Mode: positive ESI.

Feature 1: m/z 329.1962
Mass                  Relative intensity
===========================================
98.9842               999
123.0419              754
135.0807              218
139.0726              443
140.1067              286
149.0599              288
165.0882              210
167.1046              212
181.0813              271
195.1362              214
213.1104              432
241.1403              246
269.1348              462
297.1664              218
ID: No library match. No confident formula. Fragments with one fitting formula: 135.0807 C9H11O+. Observed at 6.2 min.

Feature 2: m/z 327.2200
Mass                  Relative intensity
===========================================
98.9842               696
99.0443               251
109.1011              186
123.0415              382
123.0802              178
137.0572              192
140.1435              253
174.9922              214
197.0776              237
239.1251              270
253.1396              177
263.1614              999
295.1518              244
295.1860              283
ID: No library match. No confident formula. Fragments with one fitting formula: 140.1435 C9H18N+, 109.1011 C8H13+. Observed at 6.3 min.

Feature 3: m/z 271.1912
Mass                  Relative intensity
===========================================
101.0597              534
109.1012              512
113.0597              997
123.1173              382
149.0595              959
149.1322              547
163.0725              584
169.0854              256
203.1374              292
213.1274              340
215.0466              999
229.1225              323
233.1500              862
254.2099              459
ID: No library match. No confident formula. Fragments with one fitting formula: 149.1322 C11H17+, 123.1173 C9H15+, 109.1012 C8H13+. Observed at 6.3 min.

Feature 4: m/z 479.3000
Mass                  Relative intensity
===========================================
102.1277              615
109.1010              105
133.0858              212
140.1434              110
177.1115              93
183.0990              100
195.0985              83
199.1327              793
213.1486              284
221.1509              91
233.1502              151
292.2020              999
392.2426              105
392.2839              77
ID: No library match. No confident formula. Fragments with one fitting formula: 140.1434 C9H18N+, 109.1010 C8H13+, 102.1277 C6H16N+. Observed at 6.4 min.

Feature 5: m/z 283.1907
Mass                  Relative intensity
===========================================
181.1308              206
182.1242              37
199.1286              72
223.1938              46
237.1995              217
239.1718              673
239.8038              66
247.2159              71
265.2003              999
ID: Tentative composition C16H27O4+. A better scan would help confirm this. Some main peaks are unassigned, so the spectrum may be mixed. Observed at 6.4 min.

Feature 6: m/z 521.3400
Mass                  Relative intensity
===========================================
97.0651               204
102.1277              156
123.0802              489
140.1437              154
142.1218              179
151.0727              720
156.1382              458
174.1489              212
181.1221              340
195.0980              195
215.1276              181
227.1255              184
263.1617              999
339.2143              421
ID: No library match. No confident formula. Fragments with one fitting formula: 140.1437 C9H18N+, 102.1277 C6H16N+, 97.0651 C6H9O+. Observed at 6.5 min.

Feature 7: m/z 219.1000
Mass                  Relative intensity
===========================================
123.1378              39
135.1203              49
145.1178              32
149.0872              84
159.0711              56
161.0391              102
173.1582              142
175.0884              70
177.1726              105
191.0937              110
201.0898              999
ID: Composition C13H15O3+; not identified further. A better scan would help confirm this. Confidence 0.97. Observed at 6.5 min.
Peak formulas, by exact mass: m/z 201.0898 C13H13O2+

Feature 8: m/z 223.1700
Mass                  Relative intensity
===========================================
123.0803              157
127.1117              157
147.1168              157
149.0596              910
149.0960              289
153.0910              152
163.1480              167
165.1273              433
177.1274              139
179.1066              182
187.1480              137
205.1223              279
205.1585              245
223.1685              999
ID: Likely formula C14H22O2 ([M+H]+, ion C14H23O2+). Confidence 0.95. Observed at 6.6 min.
Peak formulas, by exact mass: m/z 123.0803 C8H11O+ | m/z 127.1117 C8H15O+ | m/z 147.1168 C11H15+ | m/z 149.0960 C10H13O+ | m/z 153.0910 C9H13O2+ | m/z 163.1480 C12H19+ | m/z 165.1273 C11H17O+ | m/z 177.1274 C12H17O+ | m/z 179.1066 C11H15O2+ | m/z 187.1480 C14H19+ | m/z 205.1585 C14H21O+ | m/z 223.1685 precursor

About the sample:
Organism or sample type: Homo sapiens
Instrument: LTQ Orbitrap Velos
Run details: treatment: icMERS-CoV infection; time: 0 h; material: primary human airway epithelial cells; method: lipidomics LC-MS/MS positive mode, HSS T3 column, LTQ Orbitrap Velos
Project: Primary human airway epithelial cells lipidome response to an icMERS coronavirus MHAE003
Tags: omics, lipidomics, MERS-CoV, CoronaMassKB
